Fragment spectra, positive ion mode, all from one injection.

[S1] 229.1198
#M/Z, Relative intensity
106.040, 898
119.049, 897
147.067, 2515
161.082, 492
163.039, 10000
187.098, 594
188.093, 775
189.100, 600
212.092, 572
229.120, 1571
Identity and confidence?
Best ion formula, uncertain: C11H13N6+. Some main peaks are unassigned, so the spectrum may be mixed. It comes off at 474 s.

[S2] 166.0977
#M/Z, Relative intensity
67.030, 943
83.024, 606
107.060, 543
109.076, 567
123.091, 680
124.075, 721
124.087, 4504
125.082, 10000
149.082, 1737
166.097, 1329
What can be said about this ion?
Best ion formula, uncertain: C8H12N3O+. This spectrum alone may not be enough to confirm it. Some main peaks are unassigned, so the spectrum may be mixed. It comes off at 475 s.

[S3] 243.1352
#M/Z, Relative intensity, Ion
120.056, 861, C6H6N3+
122.071, 545, C6H8N3+
161.082, 8472, C8H9N4+ loss of C4H6N2
179.093, 781, 
202.109, 10000, C10H12N5+ loss of C2H3N
204.245, 583, 
219.218, 596, 
220.119, 3379, 
243.136, 1305, C12H15N6+ (precursor)
What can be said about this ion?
Best ion formula, uncertain: C12H15N6+. A better scan would help confirm this. It comes off at 474 s.

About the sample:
Instrument: LTQ Orbitrap
Preparation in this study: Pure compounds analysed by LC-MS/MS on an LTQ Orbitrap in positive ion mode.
Method: LTQ Orbitrap, positive mode
Run type: standard
Material: pure plant-isolated natural compound
Title: MSMS-Chooser-[PF078-Stds-01]
